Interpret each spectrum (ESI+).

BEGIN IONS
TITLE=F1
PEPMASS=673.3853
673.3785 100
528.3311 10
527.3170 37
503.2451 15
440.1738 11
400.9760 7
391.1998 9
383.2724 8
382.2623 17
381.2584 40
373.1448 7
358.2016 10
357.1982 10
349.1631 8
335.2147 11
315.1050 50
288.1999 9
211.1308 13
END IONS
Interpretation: Tentative composition C32H58NaO13+. A better scan would help confirm this. Confidence 0.76. Eluted at 4.7 min.
Possible structures for C32H58O13 [M+Na]+ (probability): 0.28 Rha-Rha-C10-C10, CCCCCCCC(CC(=O)O)OC(=O)CC(CCCCCCC)OC1OC(C)C(O)C(O)C1OC1OC(C)C(O)C(O)C1O | 0.04 CCCCCCCC(CC(=O)O)OC(=O)CC(CCCCCCC)OC1OC(C)C(O)C(OC2OC(C)C(O)C(O)C2O)C1O | 0.03 CCCCCCCC(CC(=O)O)OC(=O)CC(CCCCCCC)OC1(OC2OC(C)C(O)C(O)C2O)COC(C)C(O)C1O | 0.65 other
Annotated peaks: 381.2584 = C20H38NaO5+ | 383.2724 = C20H40NaO5+ | 391.1998 = C18H31O9+ | 527.3170 = C26H48NaO9+ (loss of C6H10O4) | 673.3785 = C32H58NaO13+ (precursor)

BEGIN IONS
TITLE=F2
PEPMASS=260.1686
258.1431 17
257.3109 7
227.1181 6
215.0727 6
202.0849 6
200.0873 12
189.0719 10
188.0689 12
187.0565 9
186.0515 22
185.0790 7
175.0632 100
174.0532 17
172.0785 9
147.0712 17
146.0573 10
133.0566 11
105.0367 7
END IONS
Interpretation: Likely calcium adduct ion: CaC15H26N+. Confidence 0.56. Eluted at 4.7 min.

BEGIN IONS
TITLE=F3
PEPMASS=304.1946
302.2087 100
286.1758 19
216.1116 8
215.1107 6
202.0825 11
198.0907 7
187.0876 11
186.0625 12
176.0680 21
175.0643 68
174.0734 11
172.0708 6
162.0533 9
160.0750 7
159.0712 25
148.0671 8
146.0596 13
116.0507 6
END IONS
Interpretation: Tentative composition C18H26NO3+. A better scan would help confirm this. Much of the strong signal is not assigned to this ion. Eluted at 4.7 min.

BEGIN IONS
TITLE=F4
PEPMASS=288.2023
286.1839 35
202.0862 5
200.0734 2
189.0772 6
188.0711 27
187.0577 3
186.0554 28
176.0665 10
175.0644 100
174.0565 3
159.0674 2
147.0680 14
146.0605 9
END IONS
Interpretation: Likely calcium adduct ion: CaC17H30N+. Confidence 0.56. Eluted at 4.8 min.

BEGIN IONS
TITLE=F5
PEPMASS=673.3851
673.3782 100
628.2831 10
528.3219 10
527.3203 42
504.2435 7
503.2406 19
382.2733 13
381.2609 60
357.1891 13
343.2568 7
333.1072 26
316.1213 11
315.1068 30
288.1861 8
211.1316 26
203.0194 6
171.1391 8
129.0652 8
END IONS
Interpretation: Tentative composition C32H58NaO13+. A better scan would help confirm this. Confidence 0.74. Eluted at 4.8 min.
Possible structures for C32H58O13 [M+Na]+ (probability): 0.24 Rha-Rha-C10-C10, CCCCCCCC(CC(=O)O)OC(=O)CC(CCCCCCC)OC1OC(C)C(O)C(O)C1OC1OC(C)C(O)C(O)C1O | 0.04 CCCCCCCC(CC(=O)O)OC(=O)CC(CCCCCCC)OC1OC(C)C(O)C(OC2OC(C)C(O)C(O)C2O)C1O | 0.03 CC1OC(OC2C(OCCCCCCCCCC(=O)OCCCCCCCCCC(=O)O)OC(C)C(O)C2O)C(O)C(O)C1O | 0.69 other
Annotated peaks: 171.1391 = C10H19O2+ | 203.0194 = C7H7O7+ | 343.2568 = C21H36NaO2+ | 503.2406 = C22H40NaO11+ (loss of C10H18O2) | 673.3782 = C32H58NaO13+ (precursor)

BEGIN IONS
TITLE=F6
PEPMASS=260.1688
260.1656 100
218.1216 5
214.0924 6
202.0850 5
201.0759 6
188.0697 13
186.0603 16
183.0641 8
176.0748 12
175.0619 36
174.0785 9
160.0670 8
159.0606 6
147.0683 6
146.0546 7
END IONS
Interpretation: Likely calcium adduct ion: CaC15H26N+. A better scan would help confirm this. Confidence 0.70. Eluted at 4.8 min.

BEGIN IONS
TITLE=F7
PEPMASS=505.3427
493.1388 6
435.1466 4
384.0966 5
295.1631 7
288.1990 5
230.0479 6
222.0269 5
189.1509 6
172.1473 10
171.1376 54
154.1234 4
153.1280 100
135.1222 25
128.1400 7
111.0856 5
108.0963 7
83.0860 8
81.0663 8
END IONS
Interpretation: Tentative composition C26H49O9+. A better scan would help confirm this. Confidence 0.77. Eluted at 4.8 min.
Possible structures for C26H48O9 [M+H]+ (probability): 0.23 Rha-C10-C10, CCCCCCCC(CC(=O)O)OC(=O)CC(CCCCCCC)OC1OC(C)C(O)C(O)C1O | 0.03 CCCCCCCCCCCC(CC(=O)OC(CCC)CC(=O)O)OC1OC(C)C(O)C(O)C1O | 0.03 CCCCCCCCCCCC(CC(=O)O)OC(=O)CC(CCC)OC1OC(C)C(O)C(O)C1O | 0.71 other
Annotated peaks: 83.0860 = C6H11+ | 153.1280 = C10H17O+ | 171.1376 = C10H19O2+

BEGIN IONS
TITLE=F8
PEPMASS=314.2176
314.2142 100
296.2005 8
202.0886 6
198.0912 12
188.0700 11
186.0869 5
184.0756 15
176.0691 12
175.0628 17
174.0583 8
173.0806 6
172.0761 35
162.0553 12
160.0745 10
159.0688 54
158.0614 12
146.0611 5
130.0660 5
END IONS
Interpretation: Likely calcium adduct ion: CaC17H33NNa+. Confidence 0.66. Eluted at 4.8 min.

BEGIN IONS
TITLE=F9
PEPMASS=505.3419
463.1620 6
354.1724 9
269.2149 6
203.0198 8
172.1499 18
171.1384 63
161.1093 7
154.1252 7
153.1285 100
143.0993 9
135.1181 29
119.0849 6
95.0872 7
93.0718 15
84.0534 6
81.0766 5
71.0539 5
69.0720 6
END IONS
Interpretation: Likely Rha-C10-C10, CCCCCCCC(CC(=O)O)OC(=O)CC(CCCCCCC)OC1OC(C)C(O)C(O)C1O or a close isomer (C26H48O9, [M+H]+). Confidence 0.75. Eluted at 4.8 min.
Possible structures for C26H48O9 [M+H]+ (probability): 0.75 Rha-C10-C10, CCCCCCCC(CC(=O)O)OC(=O)CC(CCCCCCC)OC1OC(C)C(O)C(O)C1O | 0.25 other
Annotated peaks: 95.0872 = C7H11+ | 119.0849 = C9H11+ | 135.1181 = C10H15+ | 153.1285 = C10H17O+ | 171.1384 = C10H19O2+ | 203.0198 = C7H7O7+

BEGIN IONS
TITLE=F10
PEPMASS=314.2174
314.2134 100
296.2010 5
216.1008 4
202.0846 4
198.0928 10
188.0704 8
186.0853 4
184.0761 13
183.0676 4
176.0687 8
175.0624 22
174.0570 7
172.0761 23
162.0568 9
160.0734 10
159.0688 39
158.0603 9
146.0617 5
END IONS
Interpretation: Likely calcium adduct ion: CaC17H33NNa+. Confidence 0.66. Eluted at 4.8 min.

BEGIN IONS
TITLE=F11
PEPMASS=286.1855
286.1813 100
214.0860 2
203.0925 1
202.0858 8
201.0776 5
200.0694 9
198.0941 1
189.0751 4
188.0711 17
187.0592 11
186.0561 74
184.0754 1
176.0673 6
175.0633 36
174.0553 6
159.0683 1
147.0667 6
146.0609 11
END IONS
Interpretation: Likely calcium adduct ion: CaC17H28N+. Confidence 0.81. Eluted at 4.9 min.

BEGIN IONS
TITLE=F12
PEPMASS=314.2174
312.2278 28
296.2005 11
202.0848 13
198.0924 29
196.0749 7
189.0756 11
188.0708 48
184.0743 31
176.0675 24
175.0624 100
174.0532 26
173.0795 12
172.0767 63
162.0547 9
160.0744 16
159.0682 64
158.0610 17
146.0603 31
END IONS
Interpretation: Likely calcium adduct ion: CaC17H33NNa+. Confidence 0.66. Eluted at 4.9 min.

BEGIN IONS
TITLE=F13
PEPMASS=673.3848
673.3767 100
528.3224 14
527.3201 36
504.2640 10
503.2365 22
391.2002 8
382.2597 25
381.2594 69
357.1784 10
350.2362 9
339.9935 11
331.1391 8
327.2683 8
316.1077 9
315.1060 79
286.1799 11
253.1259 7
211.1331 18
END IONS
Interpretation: Tentative composition C32H58NaO13+. A better scan would help confirm this. Confidence 0.75. Eluted at 4.9 min.
Possible structures for C32H58O13 [M+Na]+ (probability): 0.28 Rha-Rha-C10-C10, CCCCCCCC(CC(=O)O)OC(=O)CC(CCCCCCC)OC1OC(C)C(O)C(O)C1OC1OC(C)C(O)C(O)C1O | 0.08 CCCCCCCC(CC(=O)O)OC(=O)CC(CCCCCCC)OC1OC(C)C(O)C(OC2OC(C)C(O)C(O)C2O)C1O | 0.07 CCCCCCCC(CC(=O)O)OC(=O)CC(CCCCCCC)OC1(OC2OC(C)C(O)C(O)C2O)COC(C)C(O)C1O | 0.05 CCCCCC(C)C(CC(=O)O)OC(=O)CC(OC1OC(C)C(O)C(O)C1OC1OC(C)C(O)C(O)C1O)C(C)CCCCC | 0.52 other
Annotated peaks: 211.1331 = C12H19O3+ | 253.1259 = C10H21O7+ | 391.2002 = C18H31O9+ | 673.3767 = C32H58NaO13+ (precursor)

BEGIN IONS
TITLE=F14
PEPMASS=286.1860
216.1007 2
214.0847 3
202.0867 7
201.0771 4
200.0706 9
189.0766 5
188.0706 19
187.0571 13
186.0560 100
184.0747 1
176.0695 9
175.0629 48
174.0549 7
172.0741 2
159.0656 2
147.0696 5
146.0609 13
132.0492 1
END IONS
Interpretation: Likely calcium adduct ion: CaC15H29NNa+. Confidence 0.79. Eluted at 4.9 min.

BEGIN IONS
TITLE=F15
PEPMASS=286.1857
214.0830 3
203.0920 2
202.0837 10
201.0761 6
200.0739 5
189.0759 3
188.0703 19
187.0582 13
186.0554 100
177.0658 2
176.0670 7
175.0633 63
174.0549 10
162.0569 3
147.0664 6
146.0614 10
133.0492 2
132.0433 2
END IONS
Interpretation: Likely calcium adduct ion: CaC15H29NNa+. Confidence 0.79. Eluted at 4.9 min.

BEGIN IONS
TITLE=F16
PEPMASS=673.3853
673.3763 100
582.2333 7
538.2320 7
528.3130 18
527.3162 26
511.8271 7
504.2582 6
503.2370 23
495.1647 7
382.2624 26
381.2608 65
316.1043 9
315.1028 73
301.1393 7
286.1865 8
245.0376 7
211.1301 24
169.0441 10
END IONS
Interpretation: Tentative composition C32H58NaO13+. A better scan would help confirm this. Confidence 0.72. Eluted at 5.0 min.
Possible structures for C32H58O13 [M+Na]+ (probability): 0.21 Rha-Rha-C10-C10, CCCCCCCC(CC(=O)O)OC(=O)CC(CCCCCCC)OC1OC(C)C(O)C(O)C1OC1OC(C)C(O)C(O)C1O | 0.08 CCCCCCCC(CC(=O)O)OC(=O)CC(CCCCCCC)OC1OC(C)C(O)C(OC2OC(C)C(O)C(O)C2O)C1O | 0.06 CCCCCCCC(CC(=O)O)OC(=O)CC(CCCCCCC)OC1(OC2OC(C)C(O)C(O)C2O)COC(C)C(O)C1O | 0.04 CCCCCC(C)C(CC(=O)O)OC(=O)CC(OC1OC(C)C(O)C(O)C1OC1OC(C)C(O)C(O)C1O)C(C)CCCCC | 0.61 other
Annotated peaks: 211.1301 = C10H20NaO3+ | 527.3162 = C26H48NaO9+ (loss of C6H10O4) | 673.3763 = C32H58NaO13+ (precursor)

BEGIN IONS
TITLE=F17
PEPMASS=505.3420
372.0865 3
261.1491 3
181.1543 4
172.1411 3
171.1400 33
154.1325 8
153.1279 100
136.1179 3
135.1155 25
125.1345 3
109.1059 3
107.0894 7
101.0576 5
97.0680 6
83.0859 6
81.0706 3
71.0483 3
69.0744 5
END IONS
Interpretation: Likely Rha-C10-C10, CCCCCCCC(CC(=O)O)OC(=O)CC(CCCCCCC)OC1OC(C)C(O)C(O)C1O or a close isomer (C26H48O9, [M+H]+). Likely class: Fatty Acyls. Confidence 0.78. Eluted at 5.0 min.
Possible structures for C26H48O9 [M+H]+ (probability): 0.78 Rha-C10-C10, CCCCCCCC(CC(=O)O)OC(=O)CC(CCCCCCC)OC1OC(C)C(O)C(O)C1O | 0.22 other
Annotated peaks: 83.0859 = C6H11+ | 135.1155 = C10H15+ | 153.1279 = C10H17O+

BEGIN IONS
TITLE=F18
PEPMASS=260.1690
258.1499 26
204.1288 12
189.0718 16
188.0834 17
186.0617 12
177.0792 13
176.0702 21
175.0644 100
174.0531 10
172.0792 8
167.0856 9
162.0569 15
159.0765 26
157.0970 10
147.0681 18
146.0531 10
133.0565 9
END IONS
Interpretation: Likely calcium adduct ion: CaC15H26N+. A better scan would help confirm this. Confidence 0.71. Eluted at 5.0 min.

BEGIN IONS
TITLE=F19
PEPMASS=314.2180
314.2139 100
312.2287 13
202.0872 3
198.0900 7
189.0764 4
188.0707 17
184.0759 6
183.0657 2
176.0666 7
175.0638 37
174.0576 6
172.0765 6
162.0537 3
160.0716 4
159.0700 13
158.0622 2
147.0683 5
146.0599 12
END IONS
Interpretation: Likely magnesium adduct ion: MgC16H31N2ONa+. Confidence 0.61. Eluted at 5.0 min.

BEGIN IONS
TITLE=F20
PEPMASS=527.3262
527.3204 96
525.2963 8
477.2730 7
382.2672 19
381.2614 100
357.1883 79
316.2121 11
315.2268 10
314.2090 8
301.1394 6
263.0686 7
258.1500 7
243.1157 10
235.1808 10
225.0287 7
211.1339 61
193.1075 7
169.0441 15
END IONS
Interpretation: Likely Rha-C10-C10, CCCCCCCC(CC(=O)O)OC(=O)CC(CCCCCCC)OC1OC(C)C(O)C(O)C1O or a close isomer (C26H48O9, [M+Na]+). Likely class: Fatty Acyls. Confidence 0.77. Eluted at 5.0 min.
Possible structures for C26H48O9 [M+Na]+ (probability): 0.77 Rha-C10-C10, CCCCCCCC(CC(=O)O)OC(=O)CC(CCCCCCC)OC1OC(C)C(O)C(O)C1O | 0.23 other
Annotated peaks: 193.1075 = C8H17O5+ | 211.1339 = C12H19O3+ | 315.2268 = C19H32NaO2+ | 381.2614 = C20H38NaO5+ (loss of C6H10O4) | 527.3204 = C26H48NaO9+ (precursor)

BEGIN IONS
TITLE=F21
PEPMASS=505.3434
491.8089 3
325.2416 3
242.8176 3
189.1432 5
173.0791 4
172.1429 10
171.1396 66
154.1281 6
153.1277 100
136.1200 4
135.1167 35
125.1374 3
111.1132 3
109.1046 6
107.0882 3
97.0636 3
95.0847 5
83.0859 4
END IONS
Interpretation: Likely Rha-C10-C10, CCCCCCCC(CC(=O)O)OC(=O)CC(CCCCCCC)OC1OC(C)C(O)C(O)C1O or a close isomer (C26H48O9, [M+H]+). Likely class: Fatty Acyls. Confidence 0.79. Eluted at 5.0 min.
Possible structures for C26H48O9 [M+H]+ (probability): 0.79 Rha-C10-C10, CCCCCCCC(CC(=O)O)OC(=O)CC(CCCCCCC)OC1OC(C)C(O)C(O)C1O | 0.21 other
Annotated peaks: 83.0859 = C6H11+ | 95.0847 = C7H11+ | 135.1167 = C10H15+ | 153.1277 = C10H17O+ | 171.1396 = C10H19O2+

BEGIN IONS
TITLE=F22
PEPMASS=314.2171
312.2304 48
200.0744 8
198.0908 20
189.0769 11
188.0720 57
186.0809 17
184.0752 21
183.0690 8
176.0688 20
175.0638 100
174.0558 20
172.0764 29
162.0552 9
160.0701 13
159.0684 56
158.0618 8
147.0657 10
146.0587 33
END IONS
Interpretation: Ion C20H28NO2+, likely [M+H]+ of C20H27NO2; structure open. Confidence 0.71. Eluted at 5.0 min.
Possible structures for C20H27NO2 [M+H]+ (probability): 0.08 1-hydroxy-2-[(Z)-undec-4-enyl]quinolin-4-one, CCCCCCC=CCCCc1cc(=O)c2ccccc2n1O | 0.05 1-methoxy-3-methyl-2-[(E)-non-2-enyl]quinolin-4-one, CCCCCCC=CCc1c(C)c(=O)c2ccccc2n1OC | 0.87 other
Annotated peaks: 146.0587 = C9H8NO+ (loss of C11H20O) | 158.0618 = C10H8NO+ (loss of C10H20O) | 162.0552 = C9H8NO2+ (loss of C11H20) | 172.0764 = C11H10NO+ (loss of C9H18O) | 174.0558 = C10H8NO2+ (loss of C10H20) | 184.0752 = C12H10NO+ (loss of C8H18O) | 188.0720 = C11H10NO2+ (loss of C9H18) | 198.0908 = C13H12NO+ (loss of C7H16O)

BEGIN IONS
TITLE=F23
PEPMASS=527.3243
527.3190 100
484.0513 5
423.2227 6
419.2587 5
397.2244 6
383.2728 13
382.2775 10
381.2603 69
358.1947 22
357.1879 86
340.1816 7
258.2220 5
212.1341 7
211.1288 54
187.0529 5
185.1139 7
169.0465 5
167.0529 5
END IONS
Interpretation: Likely Rha-C10-C10, CCCCCCCC(CC(=O)O)OC(=O)CC(CCCCCCC)OC1OC(C)C(O)C(O)C1O or a close isomer (C26H48O9, [M+Na]+). Likely class: Fatty Acyls. Confidence 0.77. Eluted at 5.0 min.
Possible structures for C26H48O9 [M+Na]+ (probability): 0.77 Rha-C10-C10, CCCCCCCC(CC(=O)O)OC(=O)CC(CCCCCCC)OC1OC(C)C(O)C(O)C1O | 0.23 other
Annotated peaks: 169.0465 = C6H10NaO4+ | 185.1139 = C8H18NaO3+ | 211.1288 = C10H20NaO3+ | 381.2603 = C20H38NaO5+ (loss of C6H10O4) | 383.2728 = C20H40NaO5+ (loss of C6H8O4) | 419.2587 = C19H40NaO8+ (loss of C7H8O) | 527.3190 = C26H48NaO9+ (precursor)

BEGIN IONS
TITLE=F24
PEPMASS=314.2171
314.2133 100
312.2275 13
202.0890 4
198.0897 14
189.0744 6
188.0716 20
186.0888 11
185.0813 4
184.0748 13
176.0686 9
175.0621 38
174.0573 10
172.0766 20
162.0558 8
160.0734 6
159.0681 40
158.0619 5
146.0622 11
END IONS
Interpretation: Likely calcium adduct ion: CaC17H33NNa+. Confidence 0.66. Eluted at 5.0 min.

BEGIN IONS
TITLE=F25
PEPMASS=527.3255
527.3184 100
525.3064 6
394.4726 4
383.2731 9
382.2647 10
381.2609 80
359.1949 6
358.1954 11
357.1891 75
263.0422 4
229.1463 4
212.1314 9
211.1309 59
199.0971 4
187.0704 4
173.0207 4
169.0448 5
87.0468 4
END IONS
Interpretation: Likely Rha-C10-C10, CCCCCCCC(CC(=O)O)OC(=O)CC(CCCCCCC)OC1OC(C)C(O)C(O)C1O or a close isomer (C26H48O9, [M+Na]+). Likely class: Fatty Acyls. Confidence 0.78. Eluted at 5.1 min.
Possible structures for C26H48O9 [M+Na]+ (probability): 0.78 Rha-C10-C10, CCCCCCCC(CC(=O)O)OC(=O)CC(CCCCCCC)OC1OC(C)C(O)C(O)C1O | 0.22 other
Annotated peaks: 199.0971 = C10H15O4+ | 381.2609 = C20H38NaO5+ (loss of C6H10O4) | 383.2731 = C20H40NaO5+ (loss of C6H8O4) | 527.3184 = C26H48NaO9+ (precursor)

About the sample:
Source: Pseudomonas aeruginosa
Mass spectrometer: microTOF LC
Genotype: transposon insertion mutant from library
Strain: PA14
Extract: ethyl acetate/methanol
Project: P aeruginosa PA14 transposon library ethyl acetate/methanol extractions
